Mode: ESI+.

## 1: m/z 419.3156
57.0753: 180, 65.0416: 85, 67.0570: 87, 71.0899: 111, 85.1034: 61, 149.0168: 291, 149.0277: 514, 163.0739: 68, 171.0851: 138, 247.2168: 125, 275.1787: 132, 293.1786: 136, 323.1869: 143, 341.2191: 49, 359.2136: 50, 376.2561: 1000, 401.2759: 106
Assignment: Ion formula C26H43O4+; adduct and structure open. This scan alone may not settle the call. Some main peaks are unassigned, so the spectrum may be mixed. It comes off at 1502 s.

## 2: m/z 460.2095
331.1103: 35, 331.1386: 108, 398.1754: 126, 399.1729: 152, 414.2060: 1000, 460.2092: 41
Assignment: Precursor loses CH2O2 to 414.2060. Formula candidates: C20H34N3O7S+, score 0.16. It comes off at 1508 s.

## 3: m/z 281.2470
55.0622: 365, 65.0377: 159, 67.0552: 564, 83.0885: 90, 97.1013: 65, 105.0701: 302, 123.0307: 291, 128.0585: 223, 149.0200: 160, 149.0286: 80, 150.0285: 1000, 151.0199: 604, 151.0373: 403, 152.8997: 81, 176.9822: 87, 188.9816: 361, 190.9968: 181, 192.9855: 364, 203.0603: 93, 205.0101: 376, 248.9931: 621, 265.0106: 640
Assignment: Best ion formula, uncertain: C18H33O2+. Some main peaks are unassigned, so the spectrum may be mixed. It comes off at 1510 s.

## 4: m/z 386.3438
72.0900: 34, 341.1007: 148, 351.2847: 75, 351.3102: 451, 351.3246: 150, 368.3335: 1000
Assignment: Precursor loses H2O to 368.3335. Formula candidates: C23H48NOS+, score 0.15. It comes off at 1512 s.

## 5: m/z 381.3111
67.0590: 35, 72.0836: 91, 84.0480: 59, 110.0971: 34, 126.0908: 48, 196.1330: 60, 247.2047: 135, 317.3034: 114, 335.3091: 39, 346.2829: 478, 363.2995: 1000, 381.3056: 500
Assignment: Best ion formula, uncertain: C22H41N2O3+. (p = 0.65). It comes off at 1514 s.
Peak assignments: 363.2995 C22H39N2O2+ (loss of H2O) | 247.2047 C17H27O+ (loss of C5H14N2O2) | 196.1330 C11H18NO2+ (loss of C11H23NO) | 126.0908 C7H12NO+

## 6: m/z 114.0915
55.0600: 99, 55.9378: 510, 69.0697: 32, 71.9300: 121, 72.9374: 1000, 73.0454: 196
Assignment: Ion formula C6H12NO+; adduct and structure open. This ion alone may not settle the call. Some main peaks are unassigned, so the spectrum may be mixed. It comes off at 1518 s.

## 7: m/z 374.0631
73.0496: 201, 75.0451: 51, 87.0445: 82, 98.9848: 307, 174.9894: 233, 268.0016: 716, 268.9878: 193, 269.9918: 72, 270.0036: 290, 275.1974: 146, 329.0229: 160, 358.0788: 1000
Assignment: By mass alone: 87.0445 C4H7O2+, 75.0451 C3H7O2+. It comes off at 1519 s.

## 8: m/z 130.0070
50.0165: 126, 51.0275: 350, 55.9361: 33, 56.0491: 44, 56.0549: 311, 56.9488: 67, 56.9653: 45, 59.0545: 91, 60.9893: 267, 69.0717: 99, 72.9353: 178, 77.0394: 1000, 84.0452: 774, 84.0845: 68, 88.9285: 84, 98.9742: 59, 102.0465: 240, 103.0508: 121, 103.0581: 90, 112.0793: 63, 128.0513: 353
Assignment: No confident match or formula. It comes off at 1522 s.

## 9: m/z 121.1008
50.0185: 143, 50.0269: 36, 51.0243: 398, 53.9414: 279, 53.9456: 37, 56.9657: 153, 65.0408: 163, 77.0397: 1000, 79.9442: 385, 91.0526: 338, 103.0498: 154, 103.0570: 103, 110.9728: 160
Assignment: By mass alone: 77.0397 C6H5+. It comes off at 1523 s.

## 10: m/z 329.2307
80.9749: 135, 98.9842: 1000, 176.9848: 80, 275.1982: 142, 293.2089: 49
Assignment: Best ion formula, uncertain: C18H33O5+. The call may need more than this one scan. Some main peaks are unassigned, so the spectrum may be mixed. It comes off at 1523 s.

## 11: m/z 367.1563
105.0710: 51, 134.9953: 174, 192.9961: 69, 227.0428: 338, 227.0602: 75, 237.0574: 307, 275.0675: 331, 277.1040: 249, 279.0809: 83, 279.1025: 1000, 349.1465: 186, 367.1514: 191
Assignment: Precursor loses H2O to 349.1465. By mass alone: 105.0710 C8H9+. It comes off at 1525 s.

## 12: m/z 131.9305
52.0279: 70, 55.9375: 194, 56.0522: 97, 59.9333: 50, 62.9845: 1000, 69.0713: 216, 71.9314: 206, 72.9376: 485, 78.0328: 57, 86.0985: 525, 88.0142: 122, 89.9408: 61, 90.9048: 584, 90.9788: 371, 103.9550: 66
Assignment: Likely inorganic or metal-containing ion. (p = 0.80). It comes off at 1526 s.

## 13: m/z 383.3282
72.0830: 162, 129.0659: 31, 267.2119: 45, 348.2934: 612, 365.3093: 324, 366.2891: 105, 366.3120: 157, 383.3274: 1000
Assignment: Precursor loses H2O + NH3 to 348.2934. By mass alone: 129.0659 C5H9N2O2+. It comes off at 1530 s.

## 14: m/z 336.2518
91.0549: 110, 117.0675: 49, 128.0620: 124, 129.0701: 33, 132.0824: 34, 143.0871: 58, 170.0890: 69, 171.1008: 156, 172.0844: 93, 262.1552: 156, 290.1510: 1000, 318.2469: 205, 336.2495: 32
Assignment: By mass alone: 91.0549 C7H7+. It comes off at 1532 s.

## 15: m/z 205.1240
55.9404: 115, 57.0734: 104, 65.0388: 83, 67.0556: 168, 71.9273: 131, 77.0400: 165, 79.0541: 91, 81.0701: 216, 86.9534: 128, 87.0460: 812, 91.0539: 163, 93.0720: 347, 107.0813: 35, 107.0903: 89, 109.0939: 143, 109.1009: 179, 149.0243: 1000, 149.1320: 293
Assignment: By mass alone: 109.1009 C8H13+, 81.0701 C6H9+, 79.0541 C6H7+, 65.0388 C5H5+. It comes off at 1535 s.

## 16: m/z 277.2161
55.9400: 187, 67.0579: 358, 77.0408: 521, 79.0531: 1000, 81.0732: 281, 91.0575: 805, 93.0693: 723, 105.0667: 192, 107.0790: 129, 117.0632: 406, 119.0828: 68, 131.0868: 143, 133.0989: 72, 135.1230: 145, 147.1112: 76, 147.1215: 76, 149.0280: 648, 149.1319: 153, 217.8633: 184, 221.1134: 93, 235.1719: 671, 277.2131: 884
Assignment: By mass alone: 131.0868 C10H11+. It comes off at 1537 s.

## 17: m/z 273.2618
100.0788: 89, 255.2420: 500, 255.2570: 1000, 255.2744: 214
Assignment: Likely formula C16H33NO2 ([M+H]+, ion C16H34NO2+). The selected precursor is its M+1 isotope peak. (p = 0.74). It comes off at 1540 s.

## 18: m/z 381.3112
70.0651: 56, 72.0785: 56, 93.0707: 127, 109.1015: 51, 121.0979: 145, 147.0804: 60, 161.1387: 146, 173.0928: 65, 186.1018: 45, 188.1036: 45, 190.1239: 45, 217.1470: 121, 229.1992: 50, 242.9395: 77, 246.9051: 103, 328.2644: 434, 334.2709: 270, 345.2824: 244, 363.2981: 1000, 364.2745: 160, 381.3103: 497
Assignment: Best ion formula, uncertain: C22H41N2O3+. It comes off at 1540 s.

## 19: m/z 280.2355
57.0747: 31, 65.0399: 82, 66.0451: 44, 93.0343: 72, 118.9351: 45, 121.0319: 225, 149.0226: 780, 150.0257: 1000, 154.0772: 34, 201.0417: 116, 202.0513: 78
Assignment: By mass alone: 65.0399 C5H5+. It comes off at 1542 s.

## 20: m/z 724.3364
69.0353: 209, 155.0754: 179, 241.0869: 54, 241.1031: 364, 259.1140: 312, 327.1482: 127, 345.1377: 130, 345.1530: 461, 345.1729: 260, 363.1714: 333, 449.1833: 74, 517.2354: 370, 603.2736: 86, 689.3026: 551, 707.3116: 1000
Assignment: Precursor loses NH3 to 707.3116, H2O + NH3 to 689.3026. Formula candidates: C45H46N3O6+, score 0.24. It comes off at 1546 s.

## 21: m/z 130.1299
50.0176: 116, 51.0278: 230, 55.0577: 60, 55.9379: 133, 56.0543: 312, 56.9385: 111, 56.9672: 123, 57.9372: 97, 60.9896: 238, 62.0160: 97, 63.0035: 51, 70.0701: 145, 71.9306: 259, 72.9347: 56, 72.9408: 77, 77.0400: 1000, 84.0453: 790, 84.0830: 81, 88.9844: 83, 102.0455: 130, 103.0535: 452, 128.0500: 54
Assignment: No confident match or formula. It comes off at 1547 s.

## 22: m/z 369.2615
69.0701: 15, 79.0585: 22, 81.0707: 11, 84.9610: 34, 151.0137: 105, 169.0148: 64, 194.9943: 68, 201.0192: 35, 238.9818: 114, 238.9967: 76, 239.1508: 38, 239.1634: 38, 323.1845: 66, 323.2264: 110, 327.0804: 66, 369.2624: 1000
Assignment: By mass alone: 81.0707 C6H9+, 69.0701 C5H9+. It comes off at 1554 s.

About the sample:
Source given for the study: vinegar
Instrument: Agilent 5977B,  TripleTOF5600
Sample: material: commercial vinegar
Title: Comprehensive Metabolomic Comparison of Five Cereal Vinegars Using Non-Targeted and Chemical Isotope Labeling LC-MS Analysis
Keywords: GC-MS, LC-MS
